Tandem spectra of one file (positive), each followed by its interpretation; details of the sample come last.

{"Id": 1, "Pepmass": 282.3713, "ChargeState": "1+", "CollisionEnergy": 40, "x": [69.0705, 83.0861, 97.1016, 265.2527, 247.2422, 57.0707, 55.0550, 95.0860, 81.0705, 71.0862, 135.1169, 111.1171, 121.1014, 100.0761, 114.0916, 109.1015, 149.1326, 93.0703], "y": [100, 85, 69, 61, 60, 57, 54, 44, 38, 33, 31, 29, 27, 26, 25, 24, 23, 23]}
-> Fragments with one fitting formula: 81.0705 C6H9+, 71.0862 C5H11+, 69.0705 C5H9+, 57.0707 C4H9+, 55.0550 C4H7+. Formula: undetermined. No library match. The spectrum may be mixed. It comes off at 593 s.

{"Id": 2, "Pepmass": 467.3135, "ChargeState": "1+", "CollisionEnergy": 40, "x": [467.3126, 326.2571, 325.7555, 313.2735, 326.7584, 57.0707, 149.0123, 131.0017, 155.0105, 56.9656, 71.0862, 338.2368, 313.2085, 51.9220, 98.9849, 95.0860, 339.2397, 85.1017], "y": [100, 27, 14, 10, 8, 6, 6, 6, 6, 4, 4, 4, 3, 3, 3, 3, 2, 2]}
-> Fragments with one fitting formula: 95.0860 C7H11+, 85.1017 C6H13+, 71.0862 C5H11+, 57.0707 C4H9+. Formula: undetermined. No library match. It comes off at 594 s.

{"Id": 3, "Pepmass": 433.2329, "ChargeState": "1+", "CollisionEnergy": 40, "x": [433.2325, 304.2613, 313.2738, 195.0034, 120.9663, 57.0707, 213.7763, 293.2649, 302.2695, 415.2239, 71.0863, 90.9771, 95.0860, 213.8016, 55.0550, 85.1017, 81.0706, 322.2581], "y": [100, 37, 15, 8, 7, 7, 7, 6, 5, 5, 3, 3, 3, 3, 3, 2, 2, 2], "annotation": ["C19H39NaO7P+ precursor", "", "", "C3H9NaO6P+", "", "C4H9+", "", "", "", "C19H37NaO6P+ loss of H2O", "C5H11+", "", "C7H11+", "", "C4H7+", "C6H13+", "C6H9+", ""]}
-> Probably LPA 16:0, C19H39O7P, as [M+Na]+. Estimated probability 0.79. It comes off at 594 s.

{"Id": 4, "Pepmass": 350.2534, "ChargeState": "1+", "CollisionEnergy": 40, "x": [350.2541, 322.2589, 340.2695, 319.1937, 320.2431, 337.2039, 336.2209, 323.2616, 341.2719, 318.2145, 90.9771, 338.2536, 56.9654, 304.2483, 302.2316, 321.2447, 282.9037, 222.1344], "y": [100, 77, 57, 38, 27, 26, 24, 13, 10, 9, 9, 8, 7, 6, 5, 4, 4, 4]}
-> Precursor loses CO to 322.2589, CH2O to 320.2431. Formula: undetermined. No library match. It comes off at 594 s.

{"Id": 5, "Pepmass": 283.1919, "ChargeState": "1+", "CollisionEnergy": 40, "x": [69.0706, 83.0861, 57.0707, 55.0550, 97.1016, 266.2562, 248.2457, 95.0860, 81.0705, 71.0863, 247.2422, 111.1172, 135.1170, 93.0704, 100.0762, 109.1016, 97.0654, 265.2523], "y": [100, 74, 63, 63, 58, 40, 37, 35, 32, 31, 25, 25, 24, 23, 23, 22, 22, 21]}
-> Fragments with one fitting formula: 135.1170 C10H15+, 111.1172 C8H15+, 109.1016 C8H13+, 97.1016 C7H13+, 97.0654 C6H9O+, 95.0860 C7H11+, 93.0704 C7H9+, 83.0861 C6H11+, 81.0705 C6H9+, 71.0863 C5H11+, 69.0706 C5H9+, 57.0707 C4H9+, 55.0550 C4H7+. Formula candidates: C17H23N4+ (score 0.35, explains 70%). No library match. The spectrum may be mixed. It comes off at 595 s.

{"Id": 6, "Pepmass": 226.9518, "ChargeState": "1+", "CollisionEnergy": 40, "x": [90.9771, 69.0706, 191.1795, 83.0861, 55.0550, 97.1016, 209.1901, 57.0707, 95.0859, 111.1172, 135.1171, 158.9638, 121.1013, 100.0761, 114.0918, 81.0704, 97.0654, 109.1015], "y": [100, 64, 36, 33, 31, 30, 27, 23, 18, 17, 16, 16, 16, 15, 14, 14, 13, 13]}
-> Probably not a sample metabolite as such: salt cluster ion, C3H3O6Na4+. This scan alone may not settle the call. Estimated probability 0.95. The spectrum may be mixed. It comes off at 595 s.

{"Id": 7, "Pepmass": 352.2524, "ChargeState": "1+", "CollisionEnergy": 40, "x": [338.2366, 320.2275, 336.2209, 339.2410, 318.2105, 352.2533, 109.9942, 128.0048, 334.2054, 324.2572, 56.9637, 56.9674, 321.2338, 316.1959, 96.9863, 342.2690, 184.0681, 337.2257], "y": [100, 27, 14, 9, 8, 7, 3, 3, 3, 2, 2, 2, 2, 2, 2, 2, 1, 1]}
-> Precursor loses CH4O to 320.2275. Formula: undetermined. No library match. It comes off at 596 s.

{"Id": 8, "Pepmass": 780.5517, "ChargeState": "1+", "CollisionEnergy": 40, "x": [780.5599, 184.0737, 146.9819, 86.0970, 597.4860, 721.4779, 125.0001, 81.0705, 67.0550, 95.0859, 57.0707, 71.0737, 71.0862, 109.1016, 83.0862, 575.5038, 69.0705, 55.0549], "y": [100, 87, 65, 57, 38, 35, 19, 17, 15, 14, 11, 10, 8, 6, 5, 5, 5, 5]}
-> Precursor loses C3H9N to 721.4779. Fragments with one fitting formula: 109.1016 C8H13+, 95.0859 C7H11+, 86.0970 C5H12N+, 83.0862 C6H11+, 81.0705 C6H9+, 71.0862 C5H11+, 69.0705 C5H9+, 67.0550 C5H7+, 57.0707 C4H9+, 55.0549 C4H7+. Formula: undetermined. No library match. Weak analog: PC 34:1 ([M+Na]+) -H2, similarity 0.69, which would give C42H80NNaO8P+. It comes off at 597 s.

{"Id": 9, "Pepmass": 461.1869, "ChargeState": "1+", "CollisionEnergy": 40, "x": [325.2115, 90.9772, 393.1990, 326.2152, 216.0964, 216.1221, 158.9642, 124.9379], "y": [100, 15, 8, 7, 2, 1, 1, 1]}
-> Formula: undetermined. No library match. It comes off at 599 s.

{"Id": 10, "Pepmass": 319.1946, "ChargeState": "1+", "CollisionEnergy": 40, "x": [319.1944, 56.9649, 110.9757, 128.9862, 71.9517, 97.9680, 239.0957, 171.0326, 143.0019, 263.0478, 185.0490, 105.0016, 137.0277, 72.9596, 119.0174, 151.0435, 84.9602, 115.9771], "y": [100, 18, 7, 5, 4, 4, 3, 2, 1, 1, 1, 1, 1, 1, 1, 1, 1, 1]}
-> Probably not a sample metabolite as such: calcium adduct ion, CaC18H31O2+. Estimated probability 0.55. It comes off at 599 s.

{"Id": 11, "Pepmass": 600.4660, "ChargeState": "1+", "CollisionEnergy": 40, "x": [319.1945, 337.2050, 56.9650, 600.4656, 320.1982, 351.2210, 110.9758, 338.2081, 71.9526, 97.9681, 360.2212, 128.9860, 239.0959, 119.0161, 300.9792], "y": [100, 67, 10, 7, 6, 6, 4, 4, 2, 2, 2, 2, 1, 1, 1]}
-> Formula candidates: C34H66NO5S+ (score 0.17, explains 72%). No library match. It comes off at 600 s.

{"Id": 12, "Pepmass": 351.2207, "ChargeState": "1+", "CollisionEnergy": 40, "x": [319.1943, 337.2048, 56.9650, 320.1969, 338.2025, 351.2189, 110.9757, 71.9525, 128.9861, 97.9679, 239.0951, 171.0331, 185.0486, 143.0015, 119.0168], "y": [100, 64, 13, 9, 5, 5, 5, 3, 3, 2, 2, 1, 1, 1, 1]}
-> Precursor loses CH4O to 319.1943. Formula candidates: C17H35O5S+ (score 0.70, explains 69%). The first would be C17H34O5S as [M+H]+. Under C17H35O5S+: fragment formulas: 337.2048 C16H33O5S+, 319.1943 C16H31O4S+, 110.9757 CH3O4S+. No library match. It comes off at 600 s.

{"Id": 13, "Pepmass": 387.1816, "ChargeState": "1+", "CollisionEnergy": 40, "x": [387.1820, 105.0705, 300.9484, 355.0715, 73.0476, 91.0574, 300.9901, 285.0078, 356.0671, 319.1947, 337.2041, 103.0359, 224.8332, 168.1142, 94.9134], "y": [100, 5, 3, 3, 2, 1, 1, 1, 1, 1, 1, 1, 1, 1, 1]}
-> Reads as siloxane background ion. Estimated probability 0.95. It comes off at 600 s.

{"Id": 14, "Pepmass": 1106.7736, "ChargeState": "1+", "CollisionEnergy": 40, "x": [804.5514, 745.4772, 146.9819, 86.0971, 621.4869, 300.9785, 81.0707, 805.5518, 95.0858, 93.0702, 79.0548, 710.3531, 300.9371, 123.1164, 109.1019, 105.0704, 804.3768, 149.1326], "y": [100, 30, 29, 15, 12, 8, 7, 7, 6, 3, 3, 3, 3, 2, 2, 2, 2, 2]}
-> Fragments with one fitting formula: 95.0858 C7H11+, 86.0971 C5H12N+, 81.0707 C6H9+. Formula: undetermined. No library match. It comes off at 600 s.

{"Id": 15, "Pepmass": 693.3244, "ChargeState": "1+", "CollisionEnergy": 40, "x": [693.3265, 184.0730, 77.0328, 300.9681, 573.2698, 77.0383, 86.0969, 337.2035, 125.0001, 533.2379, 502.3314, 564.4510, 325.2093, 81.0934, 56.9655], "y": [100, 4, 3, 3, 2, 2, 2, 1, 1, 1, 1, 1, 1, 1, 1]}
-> Fragments with one fitting formula: 86.0969 C5H12N+, 77.0383 C6H5+. Formula: undetermined. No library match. It comes off at 600 s.

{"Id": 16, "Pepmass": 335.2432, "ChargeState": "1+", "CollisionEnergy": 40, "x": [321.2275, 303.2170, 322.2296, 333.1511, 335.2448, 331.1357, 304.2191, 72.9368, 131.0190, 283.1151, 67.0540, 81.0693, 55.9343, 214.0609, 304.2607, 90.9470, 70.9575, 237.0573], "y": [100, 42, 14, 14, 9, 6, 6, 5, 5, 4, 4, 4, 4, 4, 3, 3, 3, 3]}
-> Precursor loses CH4O to 303.2170. Formula candidates: C17H35O6+ (score 0.36, explains 34%). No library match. The spectrum may be mixed. It comes off at 601 s.

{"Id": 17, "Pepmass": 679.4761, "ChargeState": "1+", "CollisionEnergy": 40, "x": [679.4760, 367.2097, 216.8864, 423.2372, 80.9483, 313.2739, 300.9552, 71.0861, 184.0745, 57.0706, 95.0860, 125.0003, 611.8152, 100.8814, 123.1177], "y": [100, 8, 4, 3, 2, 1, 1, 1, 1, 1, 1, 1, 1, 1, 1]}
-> Fragments with one fitting formula: 123.1177 C9H15+, 95.0860 C7H11+, 71.0861 C5H11+, 57.0706 C4H9+. Formula: undetermined. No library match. It comes off at 601 s.

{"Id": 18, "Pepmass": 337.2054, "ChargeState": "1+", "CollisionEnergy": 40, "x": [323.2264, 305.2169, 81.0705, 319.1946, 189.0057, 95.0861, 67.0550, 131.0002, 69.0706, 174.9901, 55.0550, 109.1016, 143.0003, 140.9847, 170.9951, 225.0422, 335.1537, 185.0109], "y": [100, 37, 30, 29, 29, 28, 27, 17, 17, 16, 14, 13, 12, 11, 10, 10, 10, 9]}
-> Probably not a sample metabolite as such: calcium adduct ion, CaC15H36NO2Cl+. Estimated probability 0.57. The spectrum may be mixed. It comes off at 601 s.

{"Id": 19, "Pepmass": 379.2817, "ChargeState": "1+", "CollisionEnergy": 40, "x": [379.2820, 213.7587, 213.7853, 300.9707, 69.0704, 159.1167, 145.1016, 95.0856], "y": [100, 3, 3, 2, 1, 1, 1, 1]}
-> The ion is C21H40NaO4+. Another ion of the same compound would help confirm this. It comes off at 602 s.

{"Id": 20, "Pepmass": 509.2793, "ChargeState": "1+", "CollisionEnergy": 40, "x": [509.2784, 453.2170, 254.2473, 282.2794, 397.1544, 300.9510, 184.0738, 104.1072], "y": [100, 5, 1, 1, 1, 1, 1, 1], "annotation": ["C29H43NaO4P+ precursor", "C25H35NaO4P+ loss of C4H8", "", "", "C21H27NaO4P+ loss of C8H16", "", "", ""]}
-> Ion C29H43NaO4P+, likely [M+Na]+ of C29H43O4P; structure open. Another ion of the same compound would help confirm this. Estimated probability 0.88. It comes off at 602 s.

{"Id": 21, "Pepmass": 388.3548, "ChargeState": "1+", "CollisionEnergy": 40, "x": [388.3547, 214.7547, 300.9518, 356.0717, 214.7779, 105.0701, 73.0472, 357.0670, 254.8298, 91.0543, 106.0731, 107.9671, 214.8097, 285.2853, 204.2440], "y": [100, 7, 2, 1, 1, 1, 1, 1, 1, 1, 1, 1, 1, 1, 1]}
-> Fragments with one fitting formula: 105.0701 C8H9+, 91.0543 C7H7+. Formula: undetermined. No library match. It comes off at 602 s.

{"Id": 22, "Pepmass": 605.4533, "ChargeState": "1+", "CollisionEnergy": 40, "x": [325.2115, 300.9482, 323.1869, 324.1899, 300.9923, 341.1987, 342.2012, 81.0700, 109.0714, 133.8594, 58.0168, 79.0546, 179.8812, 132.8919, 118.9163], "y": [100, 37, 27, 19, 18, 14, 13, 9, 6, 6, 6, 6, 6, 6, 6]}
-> Fragments with one fitting formula: 81.0700 C6H9+, 79.0546 C6H7+. Formula: undetermined. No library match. It comes off at 602 s.

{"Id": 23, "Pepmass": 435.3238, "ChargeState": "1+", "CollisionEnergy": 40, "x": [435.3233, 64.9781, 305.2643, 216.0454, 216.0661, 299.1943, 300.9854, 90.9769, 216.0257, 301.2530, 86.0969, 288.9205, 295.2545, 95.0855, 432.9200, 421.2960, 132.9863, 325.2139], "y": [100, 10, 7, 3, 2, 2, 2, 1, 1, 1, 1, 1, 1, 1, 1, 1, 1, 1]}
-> Fragments with one fitting formula: 95.0855 C7H11+, 86.0969 C5H12N+. Formula: undetermined. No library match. It comes off at 603 s.

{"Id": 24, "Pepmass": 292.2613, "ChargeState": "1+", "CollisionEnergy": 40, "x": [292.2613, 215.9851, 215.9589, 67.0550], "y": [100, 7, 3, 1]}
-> The ion is C17H35NNaO+. Another ion of the same compound would help confirm this. It comes off at 603 s.

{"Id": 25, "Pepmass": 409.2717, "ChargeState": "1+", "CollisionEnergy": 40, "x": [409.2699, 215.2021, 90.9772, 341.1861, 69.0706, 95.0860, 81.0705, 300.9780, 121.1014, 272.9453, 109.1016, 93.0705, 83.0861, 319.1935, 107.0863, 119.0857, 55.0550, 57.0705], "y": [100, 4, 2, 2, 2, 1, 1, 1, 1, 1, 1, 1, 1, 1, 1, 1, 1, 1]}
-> Fragments with one fitting formula: 121.1014 C9H13+, 119.0857 C9H11+, 109.1016 C8H13+, 107.0863 C8H11+, 95.0860 C7H11+, 93.0705 C7H9+, 83.0861 C6H11+, 81.0705 C6H9+, 69.0706 C5H9+, 57.0705 C4H9+, 55.0550 C4H7+. Formula: undetermined. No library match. It comes off at 604 s.

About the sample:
Species: Triticum aestivum
Instrument: Thermo Q Exactive HF-X Orbitrap
Strain: Zhengmai 7698
Extract: 80% methanol
Material: grain
Method: positive polarity, C18
Sample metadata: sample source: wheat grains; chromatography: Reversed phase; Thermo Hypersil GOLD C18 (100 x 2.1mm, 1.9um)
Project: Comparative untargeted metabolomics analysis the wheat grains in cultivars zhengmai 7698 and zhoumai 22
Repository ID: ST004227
